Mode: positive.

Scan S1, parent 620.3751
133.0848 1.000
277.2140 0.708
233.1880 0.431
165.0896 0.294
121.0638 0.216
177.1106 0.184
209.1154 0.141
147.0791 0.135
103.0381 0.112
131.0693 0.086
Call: Ranked ion formulas (unconfirmed): C34H54NO9+ (100% of fragment height). If right, neutral C34H50O9, [M+NH4]+. Assuming C34H54NO9+: fragments: 277.2140 C18H29O2+, 233.1880 C16H25O+, 209.1154 C12H17O3+, 165.0896 C10H13O2+, 147.0791 C10H11O+, 131.0693 C6H11O3+, 121.0638 C8H9O+, 103.0381 C4H7O3+. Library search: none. RT 14.1 min.

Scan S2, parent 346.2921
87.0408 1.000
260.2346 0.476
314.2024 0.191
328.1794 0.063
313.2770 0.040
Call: Ion formula probably C19H40NO4+. Much of the strong signal is not assigned to this ion. RT 14.2 min.

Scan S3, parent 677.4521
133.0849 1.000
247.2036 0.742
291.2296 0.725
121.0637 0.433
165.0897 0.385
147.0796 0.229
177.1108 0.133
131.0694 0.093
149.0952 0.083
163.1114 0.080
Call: Small ions: 149.0952 C10H13O+, 133.0849 C6H13O3+, 131.0694 C6H11O3+, 121.0637 C8H9O+. Often a marker: 133.0849 (polyethylene glycol unit); isomers are possible. Ranked ion formulas (unconfirmed): C34H65N2O11+ (74% of fragment height). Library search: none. RT 14.2 min.

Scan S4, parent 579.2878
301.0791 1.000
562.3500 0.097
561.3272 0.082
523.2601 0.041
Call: Ion formula probably C32H44NaO8+. A better scan would help confirm this. Much of the strong signal is not assigned to this ion. RT 14.2 min.

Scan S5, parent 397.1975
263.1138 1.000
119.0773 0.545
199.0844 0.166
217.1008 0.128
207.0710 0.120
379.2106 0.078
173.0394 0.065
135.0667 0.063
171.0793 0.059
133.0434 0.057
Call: Ion formula C24H29O5+; adduct and structure open. A better scan would help confirm this. Much of the strong signal is not assigned to this ion. RT 14.4 min.

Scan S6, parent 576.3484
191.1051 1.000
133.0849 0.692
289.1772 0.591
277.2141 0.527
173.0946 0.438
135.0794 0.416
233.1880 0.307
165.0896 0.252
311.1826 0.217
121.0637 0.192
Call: Ranked ion formulas (unconfirmed): C32H50NO8+ (97% of fragment height). If right, neutral C32H46O8, [M+NH4]+. Assuming C32H50NO8+: assigned ions: 311.1826 C17H27O5+, 289.1772 C18H25O3+, 277.2141 C18H29O2+, 233.1880 C16H25O+, 191.1051 C12H15O2+, 173.0946 C12H13O+, 165.0896 C10H13O2+, 135.0794 C9H11O+, 121.0637 C8H9O+. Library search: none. RT 14.4 min.

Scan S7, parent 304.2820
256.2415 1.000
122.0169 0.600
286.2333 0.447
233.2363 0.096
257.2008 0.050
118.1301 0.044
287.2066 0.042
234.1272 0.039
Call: Ion formula probably C17H38NO3+. A better scan would help confirm this. RT 14.8 min.

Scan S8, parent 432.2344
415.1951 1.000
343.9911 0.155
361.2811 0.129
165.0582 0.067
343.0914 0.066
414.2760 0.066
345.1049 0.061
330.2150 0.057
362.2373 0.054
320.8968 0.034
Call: Ion formula probably C24H34NO6+. A better scan would help confirm this. RT 14.8 min.

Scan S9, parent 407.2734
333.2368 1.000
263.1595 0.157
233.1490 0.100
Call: Ranked ion formulas (unconfirmed): C22H40NaO5+ (100% of fragment height). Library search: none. RT 14.9 min.

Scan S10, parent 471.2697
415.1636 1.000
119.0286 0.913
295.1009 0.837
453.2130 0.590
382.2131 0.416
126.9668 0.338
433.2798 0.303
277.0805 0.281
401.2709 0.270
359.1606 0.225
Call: Ion formula probably C28H39O6+. A better scan would help confirm this. Much of the strong signal is not assigned to this ion. RT 15.0 min.

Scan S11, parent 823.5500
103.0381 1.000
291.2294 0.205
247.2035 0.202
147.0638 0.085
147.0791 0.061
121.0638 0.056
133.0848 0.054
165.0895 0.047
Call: Small ions: 133.0848 C6H13O3+, 121.0638 C8H9O+, 103.0381 C4H7O3+. No formula scored well. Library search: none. RT 15.1 min.

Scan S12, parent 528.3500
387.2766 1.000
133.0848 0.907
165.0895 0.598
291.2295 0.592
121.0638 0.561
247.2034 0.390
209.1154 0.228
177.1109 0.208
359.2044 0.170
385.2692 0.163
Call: Small ions: 133.0848 C6H13O3+, 121.0638 C8H9O+. Often a marker: 133.0848 (polyethylene glycol unit); isomers are possible. No formula scored well. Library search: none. RT 15.3 min.

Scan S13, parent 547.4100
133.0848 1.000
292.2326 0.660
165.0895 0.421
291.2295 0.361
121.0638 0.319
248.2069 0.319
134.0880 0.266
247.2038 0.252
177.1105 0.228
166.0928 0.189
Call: Small ions: 133.0848 C6H13O3+, 121.0638 C8H9O+. Often a marker: 133.0848 (polyethylene glycol unit); isomers are possible. Ranked ion formulas (unconfirmed): C29H59N2O5S+ (81% of fragment height). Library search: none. RT 15.3 min.

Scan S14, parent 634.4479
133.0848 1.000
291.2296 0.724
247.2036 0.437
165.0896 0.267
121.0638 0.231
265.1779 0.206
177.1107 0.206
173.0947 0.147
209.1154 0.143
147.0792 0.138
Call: [M+NH4]+ of C33H60O10; best candidate, uncertain: Nonoxynol-9, CCCCCCCCCc1ccc(OCCOCCOCCOCCOCCOCCOCCOCCOCCO)cc1. Likely class: Phenol ethers. RT 15.4 min.
Possible structures for C33H60O10 [M+NH4]+ (probability): Nonoxynol-9, CCCCCCCCCc1ccc(OCCOCCOCCOCCOCCOCCOCCOCCOCCO)cc1 0.64 | CCC(C)CC(C)(CC)c1ccc(OCCOCCOCCOCCOCCOCCOCCOCCOCCO)cc1 0.06 | CCC(C)CCC(CC)c1ccc(OCCOCCOCCOCCOCCOCCOCCOCCOCCO)cc1 0.05 | CCCCCCC(C)(C)c1ccc(OCCOCCOCCOCCOCCOCCOCCOCCOCCO)cc1 0.04 | none of these 0.21
Fragment ions: 291.2296 = C19H31O2+ | 265.1779 = C16H25O3+ | 247.2036 = C17H27O+ | 209.1154 = C12H17O3+ | 177.1107 = C8H17O4+ | 173.0947 = C12H13O+ | 165.0896 = C10H13O2+ | 147.0792 = C10H11O+ | 133.0848 = C6H13O3+ | 121.0638 = C8H9O+

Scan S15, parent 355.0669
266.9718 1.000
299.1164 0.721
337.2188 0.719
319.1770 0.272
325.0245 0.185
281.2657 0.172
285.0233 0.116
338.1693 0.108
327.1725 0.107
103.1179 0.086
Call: Reads as siloxane background ion. A better scan would help confirm this. RT 15.5 min.

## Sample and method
Species: Homo sapiens
Acquired on: LTQ Orbitrap Velos
Study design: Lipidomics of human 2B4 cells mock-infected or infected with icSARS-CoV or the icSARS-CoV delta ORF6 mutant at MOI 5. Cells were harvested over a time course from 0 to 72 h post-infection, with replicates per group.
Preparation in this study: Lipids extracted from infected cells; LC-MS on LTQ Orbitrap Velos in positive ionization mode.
Time: 60 h post-infection
Method: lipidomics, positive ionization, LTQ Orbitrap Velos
Treatment: mock infection
Material: cells
Dose: MOI 5
Strain: 2B4
Dataset: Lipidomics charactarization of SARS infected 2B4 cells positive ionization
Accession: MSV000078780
